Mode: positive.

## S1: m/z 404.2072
above 50% of base peak: [164.038 [C5H10NO3S+] / 241.182]
15-50%: [122.026 [C3H8NO2S+] / 123.081 [C8H11O+] / 130.048 / 141.091 [C8H13O2+] / 195.174 [C13H23O+] / 205.159 [C14H21O+ (C5H13NO5S lost)] / 221.154 [C14H21O2+ (C5H13NO4S lost)] / 223.170 [C14H23O2+ (C5H11NO4S lost)] / 239.164 [C14H23O3+ (C5H11NO3S lost)] / 402.282]
below 15%: [240.167 / 242.163]
Assignment: Best ion formula, uncertain: C19H34NO6S+. A better scan would help confirm this. Eluted at 294 s.

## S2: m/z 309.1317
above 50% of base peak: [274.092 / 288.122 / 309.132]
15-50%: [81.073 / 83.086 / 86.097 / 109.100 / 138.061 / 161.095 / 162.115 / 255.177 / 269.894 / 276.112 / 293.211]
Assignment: Fragments with one fitting formula: 86.097 C5H12N+, 83.086 C6H11+. Possible markers: 86.097 (leucine or isoleucine immonium). Eluted at 304 s.

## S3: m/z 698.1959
above 50% of base peak: [160.043 [C6H10NO2S+]]
15-50%: [106.066 [C7H8N+] / 114.037 [C5H8NS+] / 295.109 / 380.126 / 539.156 / 698.192 [C32H36N5O9S2+ precursor]]
below 15%: [161.047 / 190.050 [C10H8NO3+] / 192.047 / 207.076 [C10H11N2O3+] / 323.106 / 350.114 / 540.164]
Assignment: Best ion formula, uncertain: C32H36N5O9S2+. Eluted at 307 s.

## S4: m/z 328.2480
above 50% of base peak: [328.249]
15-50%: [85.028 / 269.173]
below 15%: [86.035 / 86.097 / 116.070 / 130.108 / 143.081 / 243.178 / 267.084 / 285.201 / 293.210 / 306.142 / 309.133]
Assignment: Best ion formula, uncertain: C18H34NO4+. Eluted at 312 s.

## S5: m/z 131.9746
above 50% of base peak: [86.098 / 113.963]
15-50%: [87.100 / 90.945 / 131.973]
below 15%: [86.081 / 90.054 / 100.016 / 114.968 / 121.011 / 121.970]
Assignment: Probably not a sample metabolite as such: iron adduct ion, FeC2H6NO2+. Eluted at 317 s.

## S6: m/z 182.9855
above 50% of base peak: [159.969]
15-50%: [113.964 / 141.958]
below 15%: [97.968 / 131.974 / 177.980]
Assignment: Reads as inorganic or metal-containing ion. Eluted at 329 s.

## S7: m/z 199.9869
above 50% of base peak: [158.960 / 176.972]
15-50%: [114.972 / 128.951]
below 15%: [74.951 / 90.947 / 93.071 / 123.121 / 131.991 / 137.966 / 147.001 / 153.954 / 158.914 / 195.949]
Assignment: Reads as inorganic or metal-containing ion. Eluted at 330 s.

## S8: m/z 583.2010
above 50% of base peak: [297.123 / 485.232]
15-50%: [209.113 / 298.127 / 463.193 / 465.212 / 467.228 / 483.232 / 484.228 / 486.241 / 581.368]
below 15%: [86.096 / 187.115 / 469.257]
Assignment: Fragments with one fitting formula: 86.096 C5H12N+. Eluted at 332 s.

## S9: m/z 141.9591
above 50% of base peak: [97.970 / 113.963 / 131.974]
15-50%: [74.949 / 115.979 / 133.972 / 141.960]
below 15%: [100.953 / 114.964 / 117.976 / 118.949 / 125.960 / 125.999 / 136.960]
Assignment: Reads as inorganic or metal-containing ion. Eluted at 338 s.

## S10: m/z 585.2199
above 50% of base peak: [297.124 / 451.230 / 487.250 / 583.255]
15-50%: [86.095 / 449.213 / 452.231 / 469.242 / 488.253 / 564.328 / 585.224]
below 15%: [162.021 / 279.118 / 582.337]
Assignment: Fragments with one fitting formula: 86.095 C5H12N+. Possible markers: 86.095 (leucine or isoleucine immonium). Eluted at 342 s.

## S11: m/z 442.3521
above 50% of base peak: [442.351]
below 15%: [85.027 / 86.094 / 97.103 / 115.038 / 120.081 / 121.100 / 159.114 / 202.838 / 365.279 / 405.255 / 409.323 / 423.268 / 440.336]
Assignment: Best ion formula, uncertain: C25H48NO5+. A better scan would help confirm this. Eluted at 359 s.

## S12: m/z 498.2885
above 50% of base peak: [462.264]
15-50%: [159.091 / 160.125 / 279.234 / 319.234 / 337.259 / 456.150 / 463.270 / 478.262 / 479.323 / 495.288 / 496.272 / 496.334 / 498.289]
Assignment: Tentatively Taurocholic acid, CC(CCC(=O)NCCS(=O)(=O)O)C1CCC2C3C(O)CC4CC(O)CCC4(C)C3CC(O)C12C or a related isomer (C26H45NO7S, [M+H-H2O]+). Eluted at 365 s.

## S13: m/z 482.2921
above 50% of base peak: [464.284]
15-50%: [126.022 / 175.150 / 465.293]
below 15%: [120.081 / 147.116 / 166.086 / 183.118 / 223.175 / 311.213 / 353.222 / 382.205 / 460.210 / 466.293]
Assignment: Neutral losses: H2O to 464.284. Eluted at 390 s.

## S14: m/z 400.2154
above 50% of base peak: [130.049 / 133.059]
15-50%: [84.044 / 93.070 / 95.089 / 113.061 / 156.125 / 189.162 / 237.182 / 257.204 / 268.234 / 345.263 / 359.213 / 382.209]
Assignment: Unknown. Eluted at 399 s.

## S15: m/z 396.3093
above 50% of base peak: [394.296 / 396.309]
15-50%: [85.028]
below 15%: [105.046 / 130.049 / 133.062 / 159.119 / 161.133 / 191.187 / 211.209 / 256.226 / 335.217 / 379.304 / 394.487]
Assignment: Composition C23H42NO4+; not identified further. A better scan would help confirm this. Eluted at 403 s.

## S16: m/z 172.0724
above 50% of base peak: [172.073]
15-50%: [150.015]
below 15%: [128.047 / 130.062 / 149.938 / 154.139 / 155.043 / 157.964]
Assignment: Best ion formula, uncertain: C6H10N3O3+. Eluted at 441 s.

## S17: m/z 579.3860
above 50% of base peak: [367.335 [C27H43+] / 385.347 [C27H45O+ (C6H10O7 lost)]]
15-50%: [141.019 [C6H5O4+] / 177.040 [C6H9O6+] / 179.181 [C13H23+] / 201.165 [C15H21+] / 368.344 / 385.306 / 386.346 / 576.330 / 576.403 / 577.376 / 577.405 / 579.380]
Assignment: Best ion formula, uncertain: C33H55O8+. Eluted at 465 s.

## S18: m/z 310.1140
above 50% of base peak: [274.093 [C11H16NO7+ (2 H2O lost)] / 292.106]
15-50%: [123.051 / 179.036 [C9H7O4+ (C2H13NO5 lost)]]
below 15%: [81.073 / 84.082 [C5H10N+] / 121.026 / 135.114 / 143.109 / 157.969 / 195.060 / 196.061 [C9H10NO4+ (C2H10O5 lost)] / 232.084 [C9H14NO6+ (C2H6O3 lost)] / 266.262]
Assignment: Best ion formula, uncertain: C11H20NO9+. Eluted at 480 s.
Candidates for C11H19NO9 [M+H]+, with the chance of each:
Aceneuramic acid, CC(=O)NC(C(O)CC(=O)C(=O)O)C(O)C(O)C(O)CO (0.19)
CC(=O)NC(C(O)C(O)CO)C1OC(O)(C(=O)O)CC1O (0.09)
CC(=O)NC1C(O)CC2(OC1C(O)C(O)CO)OC2(O)O (0.06)
N-acetylneuraminate, CC(=O)NC1C(O)CC(O)(C(=O)O)OC1C(O)C(O)CO (0.05)
something else (0.61)

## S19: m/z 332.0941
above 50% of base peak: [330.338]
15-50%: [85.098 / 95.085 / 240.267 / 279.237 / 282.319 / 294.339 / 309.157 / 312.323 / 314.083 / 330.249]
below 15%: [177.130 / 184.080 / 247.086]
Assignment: Neutral losses: H2O to 314.083. Eluted at 494 s.

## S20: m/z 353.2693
above 50% of base peak: [261.220 [C18H29O+ (C3H8O3 lost)]]
15-50%: [81.070 [C6H9+] / 95.087 [C7H11+] / 121.102 [C9H13+] / 123.118 [C9H15+] / 179.035 / 184.071 / 243.210 [C18H27+ (C3H10O4 lost)] / 262.226 / 263.235 [C18H31O+ (C3H6O3 lost)] / 266.053 / 353.270 [C21H37O4+ precursor]]
below 15%: [117.071 [C9H9+] / 333.097]
Assignment: Tentatively the lipid MG 18:3 (C21H36O4, [M+H]+). Eluted at 497 s.

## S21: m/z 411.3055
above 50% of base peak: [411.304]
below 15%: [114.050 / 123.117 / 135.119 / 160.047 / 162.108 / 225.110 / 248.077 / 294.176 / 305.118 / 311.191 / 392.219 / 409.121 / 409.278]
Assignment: Fragments with one fitting formula: 123.117 C9H15+. Eluted at 520 s.

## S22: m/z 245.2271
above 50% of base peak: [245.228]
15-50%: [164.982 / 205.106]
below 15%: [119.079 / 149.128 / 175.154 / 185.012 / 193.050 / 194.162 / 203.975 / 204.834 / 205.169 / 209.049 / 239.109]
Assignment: Best ion formula, uncertain: C18H29+. A better scan would help confirm this. Eluted at 533 s.

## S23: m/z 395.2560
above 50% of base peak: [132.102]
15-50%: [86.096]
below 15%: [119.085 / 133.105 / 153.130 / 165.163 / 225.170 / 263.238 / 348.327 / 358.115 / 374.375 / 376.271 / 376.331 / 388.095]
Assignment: Fragments with one fitting formula: 86.096 C5H12N+. Possible markers: 86.096 (leucine or isoleucine immonium). Eluted at 582 s.

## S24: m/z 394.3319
above 50% of base peak: [132.103 [C6H14NO2+]]
15-50%: [86.099 / 245.229 [C18H29+ (C6H15NO3 lost)] / 394.327]
below 15%: [81.068 [C6H9+] / 87.101 / 133.106 / 321.207 / 334.116 / 339.223 / 349.332 / 376.211 / 376.325 [C24H42NO2+ (H2O lost)] / 392.203]
Assignment: Tentatively the lipid FA 18:2 amide of leucine (C24H43NO3, [M+H]+). A better scan would help confirm this. Eluted at 584 s.

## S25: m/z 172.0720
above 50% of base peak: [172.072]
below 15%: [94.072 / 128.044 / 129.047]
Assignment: Best ion formula, uncertain: C6H10N3O3+. Eluted at 589 s.

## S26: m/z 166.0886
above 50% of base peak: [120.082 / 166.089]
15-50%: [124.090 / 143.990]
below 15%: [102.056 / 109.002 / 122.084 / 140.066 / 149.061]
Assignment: Neutral losses: CH2O2 to 120.082. Eluted at 600 s.

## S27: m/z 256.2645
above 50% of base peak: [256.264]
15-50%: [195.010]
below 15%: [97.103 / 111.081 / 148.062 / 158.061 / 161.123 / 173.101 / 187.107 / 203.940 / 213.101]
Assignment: Best ion formula, uncertain: C16H34NO+. A better scan would help confirm this. Eluted at 626 s.

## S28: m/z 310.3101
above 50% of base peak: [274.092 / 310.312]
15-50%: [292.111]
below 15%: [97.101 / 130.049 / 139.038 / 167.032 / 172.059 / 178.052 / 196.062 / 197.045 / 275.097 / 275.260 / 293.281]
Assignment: Best ion formula, uncertain: C20H40NO+. A better scan would help confirm this. Some main peaks are unassigned, so the spectrum may be mixed. Eluted at 630 s.

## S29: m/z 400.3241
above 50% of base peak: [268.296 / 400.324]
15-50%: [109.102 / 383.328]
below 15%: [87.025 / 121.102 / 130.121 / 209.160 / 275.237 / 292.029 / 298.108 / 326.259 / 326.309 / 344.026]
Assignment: Fragments with one fitting formula: 121.102 C9H13+, 109.102 C8H13+. Eluted at 638 s.

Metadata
Species: Mus musculus
Mass spectrometer: maXis
Preparation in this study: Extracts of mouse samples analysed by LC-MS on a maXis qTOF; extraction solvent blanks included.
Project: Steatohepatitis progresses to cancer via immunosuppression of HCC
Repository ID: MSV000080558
